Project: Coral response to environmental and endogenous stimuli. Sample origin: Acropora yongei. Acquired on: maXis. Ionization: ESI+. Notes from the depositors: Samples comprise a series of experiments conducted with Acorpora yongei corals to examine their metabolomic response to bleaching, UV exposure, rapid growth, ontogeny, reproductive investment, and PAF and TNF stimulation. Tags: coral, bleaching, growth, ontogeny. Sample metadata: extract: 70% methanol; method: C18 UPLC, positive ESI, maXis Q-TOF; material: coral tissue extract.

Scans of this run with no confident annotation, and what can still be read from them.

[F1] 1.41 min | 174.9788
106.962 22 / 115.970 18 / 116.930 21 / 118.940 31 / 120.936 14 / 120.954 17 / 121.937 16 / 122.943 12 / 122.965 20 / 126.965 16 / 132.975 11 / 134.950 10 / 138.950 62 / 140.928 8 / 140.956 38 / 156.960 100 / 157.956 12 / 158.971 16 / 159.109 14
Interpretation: Reads as inorganic or metal-containing ion. This scan alone may not settle the call.

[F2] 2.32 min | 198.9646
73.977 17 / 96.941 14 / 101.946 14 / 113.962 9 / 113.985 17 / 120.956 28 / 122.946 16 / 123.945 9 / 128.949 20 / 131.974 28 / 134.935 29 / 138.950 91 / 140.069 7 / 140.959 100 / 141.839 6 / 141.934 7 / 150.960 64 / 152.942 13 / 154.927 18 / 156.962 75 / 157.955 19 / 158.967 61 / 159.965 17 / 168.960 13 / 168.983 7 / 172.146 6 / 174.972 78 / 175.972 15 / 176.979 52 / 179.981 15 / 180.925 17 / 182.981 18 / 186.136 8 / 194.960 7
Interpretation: Reads as inorganic or metal-containing ion. This scan alone may not settle the call.

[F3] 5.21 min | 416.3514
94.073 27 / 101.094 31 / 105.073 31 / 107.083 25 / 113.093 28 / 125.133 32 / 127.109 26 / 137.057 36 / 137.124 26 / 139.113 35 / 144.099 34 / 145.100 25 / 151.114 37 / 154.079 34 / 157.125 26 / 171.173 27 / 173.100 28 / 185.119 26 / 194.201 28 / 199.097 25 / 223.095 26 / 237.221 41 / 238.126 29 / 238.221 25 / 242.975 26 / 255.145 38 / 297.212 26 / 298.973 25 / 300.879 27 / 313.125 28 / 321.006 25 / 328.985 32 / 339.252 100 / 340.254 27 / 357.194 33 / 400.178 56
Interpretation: Ion formula probably C27H46NO2+. Much of the strong signal is not assigned to this ion.

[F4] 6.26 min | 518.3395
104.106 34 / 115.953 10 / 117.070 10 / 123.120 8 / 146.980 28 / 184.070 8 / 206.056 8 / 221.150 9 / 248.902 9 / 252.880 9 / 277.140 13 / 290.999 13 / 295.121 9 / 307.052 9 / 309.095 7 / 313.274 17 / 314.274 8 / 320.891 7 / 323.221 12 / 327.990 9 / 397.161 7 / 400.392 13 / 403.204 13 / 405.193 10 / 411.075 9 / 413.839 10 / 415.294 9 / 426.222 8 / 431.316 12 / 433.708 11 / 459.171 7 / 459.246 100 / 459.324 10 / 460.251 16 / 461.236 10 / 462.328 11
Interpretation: Ion formula probably C23H52NO9S+. This spectrum alone may not be enough to confirm it.

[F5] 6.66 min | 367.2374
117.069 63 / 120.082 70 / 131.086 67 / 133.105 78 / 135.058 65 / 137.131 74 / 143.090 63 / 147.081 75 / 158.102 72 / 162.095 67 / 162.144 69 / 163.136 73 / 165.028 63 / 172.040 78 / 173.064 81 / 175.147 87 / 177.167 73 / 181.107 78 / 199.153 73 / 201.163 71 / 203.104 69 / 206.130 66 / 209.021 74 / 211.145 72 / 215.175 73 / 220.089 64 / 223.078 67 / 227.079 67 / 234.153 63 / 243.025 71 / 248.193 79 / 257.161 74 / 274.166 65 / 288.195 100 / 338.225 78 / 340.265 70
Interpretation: Ion formula probably C23H31N2O2+. This scan alone may not settle the call. Much of the strong signal is not assigned to this ion.

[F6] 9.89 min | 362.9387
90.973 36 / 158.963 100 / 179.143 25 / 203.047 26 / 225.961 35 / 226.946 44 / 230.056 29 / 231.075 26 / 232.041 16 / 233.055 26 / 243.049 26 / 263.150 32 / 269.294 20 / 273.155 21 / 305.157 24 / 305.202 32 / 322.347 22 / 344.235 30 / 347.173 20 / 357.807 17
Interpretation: Reads as inorganic or metal-containing ion. This scan alone may not settle the call.

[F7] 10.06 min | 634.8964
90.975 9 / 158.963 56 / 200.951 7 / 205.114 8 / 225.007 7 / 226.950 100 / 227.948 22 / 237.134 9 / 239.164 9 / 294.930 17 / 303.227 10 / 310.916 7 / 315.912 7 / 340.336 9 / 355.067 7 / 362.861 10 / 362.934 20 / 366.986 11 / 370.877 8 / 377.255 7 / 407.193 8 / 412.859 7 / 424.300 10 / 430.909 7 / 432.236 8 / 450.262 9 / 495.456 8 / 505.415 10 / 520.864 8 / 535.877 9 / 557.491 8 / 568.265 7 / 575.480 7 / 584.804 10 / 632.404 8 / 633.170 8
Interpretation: Reads as inorganic or metal-containing ion. This scan alone may not settle the call.

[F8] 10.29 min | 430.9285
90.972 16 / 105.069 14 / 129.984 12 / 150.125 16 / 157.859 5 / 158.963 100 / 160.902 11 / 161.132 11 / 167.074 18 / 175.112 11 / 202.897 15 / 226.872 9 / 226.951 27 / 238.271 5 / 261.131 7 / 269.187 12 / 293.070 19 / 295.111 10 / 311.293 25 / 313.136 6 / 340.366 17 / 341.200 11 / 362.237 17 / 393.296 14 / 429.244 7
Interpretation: Reads as inorganic or metal-containing ion. This scan alone may not settle the call.

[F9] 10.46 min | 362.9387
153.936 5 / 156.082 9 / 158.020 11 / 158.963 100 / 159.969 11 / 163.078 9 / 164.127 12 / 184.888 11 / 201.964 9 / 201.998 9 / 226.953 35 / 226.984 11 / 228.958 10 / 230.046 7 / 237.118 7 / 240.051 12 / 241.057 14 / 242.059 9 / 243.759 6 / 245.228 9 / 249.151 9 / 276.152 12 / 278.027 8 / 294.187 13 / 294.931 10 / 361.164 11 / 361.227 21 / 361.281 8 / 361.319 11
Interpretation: Reads as inorganic or metal-containing ion. This scan alone may not settle the call.

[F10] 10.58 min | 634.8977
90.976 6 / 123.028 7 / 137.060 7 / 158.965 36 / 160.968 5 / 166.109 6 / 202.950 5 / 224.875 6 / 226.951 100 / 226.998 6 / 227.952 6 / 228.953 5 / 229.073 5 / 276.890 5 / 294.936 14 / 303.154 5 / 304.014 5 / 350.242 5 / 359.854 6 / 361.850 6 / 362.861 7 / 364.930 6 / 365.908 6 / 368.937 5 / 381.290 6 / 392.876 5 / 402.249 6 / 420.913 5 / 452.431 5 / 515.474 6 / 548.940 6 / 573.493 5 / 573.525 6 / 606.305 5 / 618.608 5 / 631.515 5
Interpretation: Reads as inorganic or metal-containing ion. This scan alone may not settle the call.

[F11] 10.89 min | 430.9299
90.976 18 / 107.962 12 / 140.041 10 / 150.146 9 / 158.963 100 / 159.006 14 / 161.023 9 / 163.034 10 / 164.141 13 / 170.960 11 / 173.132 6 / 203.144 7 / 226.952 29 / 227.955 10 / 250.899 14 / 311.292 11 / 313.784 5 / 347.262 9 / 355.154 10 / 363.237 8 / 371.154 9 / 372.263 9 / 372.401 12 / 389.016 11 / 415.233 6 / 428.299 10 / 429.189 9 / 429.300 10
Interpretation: Reads as inorganic or metal-containing ion. This scan alone may not settle the call.

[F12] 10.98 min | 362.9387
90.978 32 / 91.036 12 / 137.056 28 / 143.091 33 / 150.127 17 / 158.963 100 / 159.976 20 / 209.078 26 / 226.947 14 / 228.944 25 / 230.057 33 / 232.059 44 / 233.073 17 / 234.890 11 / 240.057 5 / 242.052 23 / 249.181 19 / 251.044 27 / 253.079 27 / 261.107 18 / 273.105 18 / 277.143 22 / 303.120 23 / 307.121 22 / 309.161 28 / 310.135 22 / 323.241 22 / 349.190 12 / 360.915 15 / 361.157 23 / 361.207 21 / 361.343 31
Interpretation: Reads as inorganic or metal-containing ion. This scan alone may not settle the call.

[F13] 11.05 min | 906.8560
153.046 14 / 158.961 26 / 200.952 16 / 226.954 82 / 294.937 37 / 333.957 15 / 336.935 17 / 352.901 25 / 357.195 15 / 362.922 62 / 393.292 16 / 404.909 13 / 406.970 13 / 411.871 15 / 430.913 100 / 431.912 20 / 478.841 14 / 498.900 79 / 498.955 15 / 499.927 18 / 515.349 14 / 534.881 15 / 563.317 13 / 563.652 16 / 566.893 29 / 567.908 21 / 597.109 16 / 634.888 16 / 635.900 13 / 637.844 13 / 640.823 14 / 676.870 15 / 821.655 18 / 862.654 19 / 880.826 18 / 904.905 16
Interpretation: Ion formula probably C57H112NO6+. This scan alone may not settle the call. Much of the strong signal is not assigned to this ion.

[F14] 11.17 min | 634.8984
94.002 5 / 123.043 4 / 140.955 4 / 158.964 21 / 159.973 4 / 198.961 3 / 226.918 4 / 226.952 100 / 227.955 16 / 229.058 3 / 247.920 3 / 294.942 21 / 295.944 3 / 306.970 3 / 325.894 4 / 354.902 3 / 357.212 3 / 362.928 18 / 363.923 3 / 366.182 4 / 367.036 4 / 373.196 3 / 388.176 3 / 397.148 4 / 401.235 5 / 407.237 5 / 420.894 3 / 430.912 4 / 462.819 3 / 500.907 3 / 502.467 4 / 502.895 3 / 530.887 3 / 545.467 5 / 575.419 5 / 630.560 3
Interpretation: Reads as inorganic or metal-containing ion.

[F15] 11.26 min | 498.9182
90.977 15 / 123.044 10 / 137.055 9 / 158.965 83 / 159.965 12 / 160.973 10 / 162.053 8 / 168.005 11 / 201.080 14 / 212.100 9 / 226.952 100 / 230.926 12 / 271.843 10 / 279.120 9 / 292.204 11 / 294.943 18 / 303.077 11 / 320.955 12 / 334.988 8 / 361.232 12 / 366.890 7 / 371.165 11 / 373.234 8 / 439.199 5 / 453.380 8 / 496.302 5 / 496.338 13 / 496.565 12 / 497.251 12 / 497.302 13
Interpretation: Reads as inorganic or metal-containing ion. This scan alone may not settle the call.
